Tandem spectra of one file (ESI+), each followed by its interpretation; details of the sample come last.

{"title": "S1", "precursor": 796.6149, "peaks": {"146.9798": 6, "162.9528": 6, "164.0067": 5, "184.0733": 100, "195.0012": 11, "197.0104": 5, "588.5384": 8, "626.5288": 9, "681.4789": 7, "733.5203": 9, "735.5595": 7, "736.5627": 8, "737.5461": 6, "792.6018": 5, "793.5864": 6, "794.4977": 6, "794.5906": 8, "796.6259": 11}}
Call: Best ion formula, uncertain: C44H88NNaO7P+. Another ion of the same compound would help confirm this. It comes off at 758 s.

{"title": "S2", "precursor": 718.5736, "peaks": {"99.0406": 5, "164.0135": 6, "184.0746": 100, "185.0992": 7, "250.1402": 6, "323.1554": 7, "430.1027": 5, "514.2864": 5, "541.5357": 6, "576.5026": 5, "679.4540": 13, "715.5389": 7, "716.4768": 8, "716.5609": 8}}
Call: Likely the lipid PC O-32:1 (C40H80NO7P, [M+H]+). It comes off at 764 s.

{"title": "S3", "precursor": 766.5704, "peaks": {"146.9813": 8, "184.0721": 100, "185.0766": 14, "186.0760": 4, "561.5206": [5, "C37H69O3+"], "573.4930": 4, "577.5167": 3, "586.5393": 3, "603.5399": 5, "627.5254": 9, "705.5090": 3, "706.4809": 3, "707.5019": 9, "708.5026": 9, "709.5078": 12, "710.5136": 6, "724.4917": 3, "763.5987": 4}}
Call: Best ion formula, uncertain: C44H81NO7P+. Likely class: Glycerophospholipids. It comes off at 765 s.

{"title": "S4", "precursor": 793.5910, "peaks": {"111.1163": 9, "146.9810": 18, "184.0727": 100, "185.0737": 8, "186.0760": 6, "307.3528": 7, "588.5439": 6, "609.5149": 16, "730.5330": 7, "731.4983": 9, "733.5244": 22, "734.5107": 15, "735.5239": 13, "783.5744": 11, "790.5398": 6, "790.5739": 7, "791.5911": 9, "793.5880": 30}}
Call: Tentatively the lipid PC O-38:6 (C46H82NO7P, [M+H]+). The selected precursor is its M+1 isotope peak. It comes off at 769 s.

{"title": "S5", "precursor": 774.5400, "peaks": {"86.1153": 4, "120.9653": 5, "184.0727": 100, "185.0776": 8, "186.0765": 4, "307.2953": 5, "355.0682": 4, "385.2733": 6, "593.4590": 6, "719.5065": 3, "731.4866": 10, "732.5001": 8, "733.5118": [4, "C43H74O7P+ loss of C2H3N"], "770.4948": 5, "771.5027": 4, "772.5201": 8, "772.6160": 4, "774.5367": [13, "C45H77NO7P+ precursor"]}}
Call: Best ion formula, uncertain: C45H77NO7P+. Likely class: Glycerophospholipids. It comes off at 776 s.

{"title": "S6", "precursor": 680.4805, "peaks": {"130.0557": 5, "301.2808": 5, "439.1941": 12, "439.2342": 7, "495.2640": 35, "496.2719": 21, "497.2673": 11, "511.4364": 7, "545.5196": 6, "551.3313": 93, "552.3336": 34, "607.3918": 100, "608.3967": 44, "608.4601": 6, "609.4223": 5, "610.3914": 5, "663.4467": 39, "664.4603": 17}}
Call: Best ion formula, uncertain: C42H67NO4P+. It comes off at 779 s.

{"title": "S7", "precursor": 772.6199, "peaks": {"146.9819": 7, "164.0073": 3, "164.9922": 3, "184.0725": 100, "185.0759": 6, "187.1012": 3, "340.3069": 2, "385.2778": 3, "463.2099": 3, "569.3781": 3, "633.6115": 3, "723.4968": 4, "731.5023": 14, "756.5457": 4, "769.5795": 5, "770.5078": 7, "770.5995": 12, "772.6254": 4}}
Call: Likely the lipid PC O-36:2 (C44H86NO7P, [M+H]+). It comes off at 779 s.

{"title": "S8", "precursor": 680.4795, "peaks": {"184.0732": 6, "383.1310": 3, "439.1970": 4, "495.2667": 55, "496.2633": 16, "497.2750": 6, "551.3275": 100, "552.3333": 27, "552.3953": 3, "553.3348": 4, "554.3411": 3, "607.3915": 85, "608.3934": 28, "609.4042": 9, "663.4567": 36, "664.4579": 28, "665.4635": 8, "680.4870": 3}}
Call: Best ion formula, uncertain: C42H67NO4P+. A better scan would help confirm this. It comes off at 780 s.

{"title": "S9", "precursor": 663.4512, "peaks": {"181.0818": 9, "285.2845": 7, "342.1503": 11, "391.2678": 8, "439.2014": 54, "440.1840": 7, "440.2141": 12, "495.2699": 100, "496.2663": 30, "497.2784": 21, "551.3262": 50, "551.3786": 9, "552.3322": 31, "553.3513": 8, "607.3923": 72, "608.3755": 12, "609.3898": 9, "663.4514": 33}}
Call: Composition C42H64O4P+; not identified further. A better scan would help confirm this. It comes off at 780 s.

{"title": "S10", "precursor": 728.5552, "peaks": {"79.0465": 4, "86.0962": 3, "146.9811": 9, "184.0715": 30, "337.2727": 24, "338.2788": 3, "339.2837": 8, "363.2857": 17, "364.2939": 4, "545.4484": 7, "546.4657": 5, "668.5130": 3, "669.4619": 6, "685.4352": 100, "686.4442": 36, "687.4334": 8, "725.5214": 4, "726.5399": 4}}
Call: Best ion formula, uncertain: C41H79NO7P+. Much of the strong signal is not assigned to this ion. It comes off at 781 s.

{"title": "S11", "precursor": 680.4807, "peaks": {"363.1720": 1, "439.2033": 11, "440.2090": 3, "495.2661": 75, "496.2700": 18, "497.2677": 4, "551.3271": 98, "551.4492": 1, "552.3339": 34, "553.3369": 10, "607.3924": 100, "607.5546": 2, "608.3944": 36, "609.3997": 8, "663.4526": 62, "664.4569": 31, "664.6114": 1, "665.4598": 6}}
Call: Best ion formula, uncertain: C42H67NO4P+. It comes off at 782 s.

{"title": "S12", "precursor": 794.5997, "peaks": {"97.1021": 6, "146.9827": [18, "C4H4O4P+"], "164.9909": 7, "184.0729": 100, "185.0758": 11, "195.0046": [6, "C5H8O6P+"], "587.5421": 6, "589.5521": [6, "C39H73O3+"], "605.5497": [13, "C42H71NO+•"], "606.5511": 17, "609.5308": [7, "C38H74O3P+"], "733.5135": 23, "734.5150": 10, "735.5185": 13, "736.5254": 9, "791.5325": 5, "792.5829": 24, "794.5975": [25, "C46H85NO7P+ precursor"]}}
Call: Likely the lipid PC O-38:5 (C46H84NO7P, [M+H]+). A better scan would help confirm this. It comes off at 789 s.

{"title": "S13", "precursor": 909.5433, "peaks": {"124.0850": 12, "184.0739": 20, "247.1633": 16, "283.0185": 100, "284.0224": 9, "286.9927": 32, "605.5510": 8, "627.5302": 10, "628.5403": 7, "647.5027": [9, "C36H71O9+"], "648.5178": 7, "649.5115": 28, "756.5508": 7, "782.5630": 14, "905.4895": 9, "905.7639": 8, "907.5350": 23, "909.5391": 64}}
Call: Likely the lipid PI 38:4 (C47H83O13P, [M+Na]+). It comes off at 793 s.

{"title": "S14", "precursor": 776.5577, "peaks": {"86.0966": 4, "146.9805": 9, "164.0093": 3, "184.0721": 100, "185.0754": 8, "186.0832": 3, "385.2779": 7, "386.2811": [6, "C28H36N+"], "387.2778": 3, "575.5015": 5, "589.5500": 3, "591.5354": 4, "594.4547": 3, "597.4832": 16, "598.4877": 4, "721.4776": 12, "731.5010": 4, "774.5339": 4}}
Call: Best ion formula, uncertain: C45H79NO7P+. It comes off at 793 s.

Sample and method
Source: Homo sapiens
Instrument: maXis
Extract: ethyl acetate and methanol
Material: sputum
Method: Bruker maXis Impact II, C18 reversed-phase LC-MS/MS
Clinical group: cystic fibrosis
Data set: Longitudinal CF Sputum Samples
